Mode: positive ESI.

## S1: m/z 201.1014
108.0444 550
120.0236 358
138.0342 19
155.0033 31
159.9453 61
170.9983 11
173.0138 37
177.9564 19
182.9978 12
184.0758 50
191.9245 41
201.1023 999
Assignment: Tentatively 4,4`-Oxydianiline, Nc1ccc(Oc2ccc(N)cc2)cc1 (C12H12N2O, [M+H]+). This scan alone may not settle the call. Estimated probability 0.52. Elutes at 539 s.
Candidates for C12H12N2O [M+H]+, with the chance of each: 4,4`-Oxydianiline, Nc1ccc(Oc2ccc(N)cc2)cc1 0.52 | other 0.48
Peak formulas, by exact mass: 201.1023: precursor | 184.0758: C12H10NO+ (NH3 lost) | 108.0444: C6H6NO+ (C6H7N lost)

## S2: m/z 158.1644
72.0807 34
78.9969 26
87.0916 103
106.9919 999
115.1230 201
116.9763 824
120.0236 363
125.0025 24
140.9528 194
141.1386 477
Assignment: Ion formula probably C8H20N3+. Much of the strong signal is not assigned to this ion. Elutes at 555 s.

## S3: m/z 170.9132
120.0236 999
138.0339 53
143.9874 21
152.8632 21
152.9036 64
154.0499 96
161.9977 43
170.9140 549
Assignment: Reads as inorganic or metal-containing ion. This scan alone may not settle the call. Estimated probability 0.78. Elutes at 555 s.

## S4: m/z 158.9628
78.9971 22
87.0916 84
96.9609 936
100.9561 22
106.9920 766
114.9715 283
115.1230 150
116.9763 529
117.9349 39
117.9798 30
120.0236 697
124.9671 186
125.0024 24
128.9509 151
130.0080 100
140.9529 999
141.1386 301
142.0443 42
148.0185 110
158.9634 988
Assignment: Reads as inorganic or metal-containing ion. This scan alone may not settle the call. Estimated probability 0.69. Elutes at 556 s.

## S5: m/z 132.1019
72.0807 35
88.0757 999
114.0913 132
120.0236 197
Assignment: Likely formula C6H13NO2 ([M+H]+, ion C6H14NO2+). Estimated probability 0.87. Elutes at 579 s.
Candidates for C6H13NO2 [M+H]+, with the chance of each: 4-(2-Hydroxyethyl)morpholine, OCCN1CCOCC1 0.42 | other 0.58
Peak formulas, by exact mass: 114.0913: C6H12NO+ (H2O lost) | 88.0757: C4H10NO+ (C2H4O lost)

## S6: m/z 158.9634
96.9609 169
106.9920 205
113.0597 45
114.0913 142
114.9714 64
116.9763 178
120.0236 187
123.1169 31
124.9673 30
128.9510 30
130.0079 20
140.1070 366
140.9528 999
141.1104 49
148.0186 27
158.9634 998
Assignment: Reads as inorganic or metal-containing ion. This scan alone may not settle the call. Estimated probability 0.78. Elutes at 588 s.

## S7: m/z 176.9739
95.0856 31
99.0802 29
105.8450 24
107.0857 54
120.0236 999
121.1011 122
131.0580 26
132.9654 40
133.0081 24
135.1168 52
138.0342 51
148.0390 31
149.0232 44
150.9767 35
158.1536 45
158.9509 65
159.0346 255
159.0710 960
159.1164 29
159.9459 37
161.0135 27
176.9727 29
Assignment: No confident match or formula. Elutes at 595 s.

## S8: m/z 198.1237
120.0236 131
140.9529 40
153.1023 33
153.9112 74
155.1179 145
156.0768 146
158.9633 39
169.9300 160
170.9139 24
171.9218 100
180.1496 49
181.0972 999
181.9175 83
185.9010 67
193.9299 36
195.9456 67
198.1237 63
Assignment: Likely formula C9H15N3O2 ([M+H]+, ion C9H16N3O2+). Estimated probability 0.74. Elutes at 601 s.
Peak formulas, by exact mass: 198.1237: precursor | 181.0972: C9H13N2O2+ (NH3 lost) | 156.0768: C6H10N3O2+ (C3H6 lost) | 155.1179: C8H15N2O+ (HNCO lost)

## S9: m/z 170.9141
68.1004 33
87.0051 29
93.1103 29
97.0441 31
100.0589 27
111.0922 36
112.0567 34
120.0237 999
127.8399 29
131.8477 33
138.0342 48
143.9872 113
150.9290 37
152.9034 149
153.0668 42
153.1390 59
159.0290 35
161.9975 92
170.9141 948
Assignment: Reads as inorganic or metal-containing ion. This scan alone may not settle the call. Estimated probability 0.77. Elutes at 604 s.

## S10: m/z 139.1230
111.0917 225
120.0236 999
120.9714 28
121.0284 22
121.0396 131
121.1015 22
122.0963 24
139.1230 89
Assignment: Ion formula probably C8H15N2+. This spectrum alone may not be enough to confirm it. Much of the strong signal is not assigned to this ion. Elutes at 612 s.

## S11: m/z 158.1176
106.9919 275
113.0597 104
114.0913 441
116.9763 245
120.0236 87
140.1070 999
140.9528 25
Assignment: Likely formula C8H15NO2 ([M+H]+, ion C8H16NO2+). Estimated probability 0.88. Elutes at 619 s.
Peak formulas, by exact mass: 140.1070: C8H14NO+ (H2O lost) | 114.0913: C6H12NO+ (C2H4O lost) | 113.0597: C6H9O2+ (C2H7N lost)

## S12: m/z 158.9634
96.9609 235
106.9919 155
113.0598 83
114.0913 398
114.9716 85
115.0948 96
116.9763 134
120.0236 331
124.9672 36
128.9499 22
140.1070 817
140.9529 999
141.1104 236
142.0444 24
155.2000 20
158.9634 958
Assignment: Reads as inorganic or metal-containing ion. This scan alone may not settle the call. Estimated probability 0.78. Elutes at 621 s.

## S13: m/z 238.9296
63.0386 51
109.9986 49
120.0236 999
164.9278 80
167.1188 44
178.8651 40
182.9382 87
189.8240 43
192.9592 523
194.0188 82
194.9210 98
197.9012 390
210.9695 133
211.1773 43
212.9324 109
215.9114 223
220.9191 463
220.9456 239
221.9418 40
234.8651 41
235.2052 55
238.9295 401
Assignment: Reads as inorganic or metal-containing ion. Estimated probability 0.80. Elutes at 622 s.

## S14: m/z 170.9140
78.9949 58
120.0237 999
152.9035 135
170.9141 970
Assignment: Reads as inorganic or metal-containing ion. This scan alone may not settle the call. Estimated probability 0.66. Elutes at 639 s.

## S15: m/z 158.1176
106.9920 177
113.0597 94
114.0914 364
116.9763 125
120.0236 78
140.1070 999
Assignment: Likely formula C8H15NO2 ([M+H]+, ion C8H16NO2+). Estimated probability 0.89. Elutes at 652 s.
Peak formulas, by exact mass: 140.1070: C8H14NO+ (H2O lost) | 114.0914: C6H12NO+ (C2H4O lost) | 113.0597: C6H9O2+ (C2H7N lost)

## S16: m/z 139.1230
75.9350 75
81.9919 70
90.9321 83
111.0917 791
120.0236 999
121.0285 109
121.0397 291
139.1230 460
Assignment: Ion formula probably C8H15N2+. This scan alone may not settle the call. Much of the strong signal is not assigned to this ion. Elutes at 658 s.

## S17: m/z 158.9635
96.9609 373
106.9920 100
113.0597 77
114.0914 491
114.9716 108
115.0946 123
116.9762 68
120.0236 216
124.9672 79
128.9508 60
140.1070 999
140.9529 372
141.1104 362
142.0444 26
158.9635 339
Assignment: Reads as inorganic or metal-containing ion. This scan alone may not settle the call. Estimated probability 0.78. Elutes at 668 s.

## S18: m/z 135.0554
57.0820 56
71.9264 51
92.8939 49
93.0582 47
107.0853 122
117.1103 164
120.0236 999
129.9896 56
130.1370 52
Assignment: Ion formula probably C7H7N2O+. Much of the strong signal is not assigned to this ion. Elutes at 669 s.

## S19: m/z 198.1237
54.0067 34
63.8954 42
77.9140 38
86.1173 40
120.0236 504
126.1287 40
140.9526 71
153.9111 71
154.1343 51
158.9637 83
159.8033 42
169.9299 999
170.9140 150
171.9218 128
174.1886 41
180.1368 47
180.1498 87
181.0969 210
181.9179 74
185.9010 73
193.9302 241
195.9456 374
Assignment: Ion formula probably C9H16N3O2+. Much of the strong signal is not assigned to this ion. Elutes at 671 s.

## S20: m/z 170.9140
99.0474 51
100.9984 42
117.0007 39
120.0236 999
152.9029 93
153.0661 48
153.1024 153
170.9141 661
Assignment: Reads as inorganic or metal-containing ion. This scan alone may not settle the call. Estimated probability 0.73. Elutes at 672 s.

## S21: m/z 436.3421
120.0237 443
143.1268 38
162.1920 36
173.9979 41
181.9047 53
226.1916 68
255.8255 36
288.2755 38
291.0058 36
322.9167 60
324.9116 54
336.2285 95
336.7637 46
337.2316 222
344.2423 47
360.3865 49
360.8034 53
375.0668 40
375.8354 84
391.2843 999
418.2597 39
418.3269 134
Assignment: Ion formula probably C26H46NO4+. Estimated probability 0.69. Elutes at 688 s.
Peak formulas, by exact mass: 391.2843: C24H39O4+ (C2H7N lost)

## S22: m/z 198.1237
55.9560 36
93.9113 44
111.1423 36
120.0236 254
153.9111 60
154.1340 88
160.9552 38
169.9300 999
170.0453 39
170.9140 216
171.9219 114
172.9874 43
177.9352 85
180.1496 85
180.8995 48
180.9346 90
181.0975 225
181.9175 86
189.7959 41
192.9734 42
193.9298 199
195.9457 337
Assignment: Ion formula probably C9H16N3O2+. Much of the strong signal is not assigned to this ion. Elutes at 706 s.

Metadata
Source given for the study: environmental samples
Instrument: LTQ Orbitrap Velos Pro
Sample: material: stream water; treatment: DBNPA biocide; time: day 21; setting: Alex Branch stream; microcosm type: biotic; health: hydraulic fracturing impacted
Data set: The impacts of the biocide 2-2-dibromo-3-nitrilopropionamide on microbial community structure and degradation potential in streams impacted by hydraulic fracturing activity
Tags: DBNPA, small molecule, bromine, stream water, fracking, metabolite
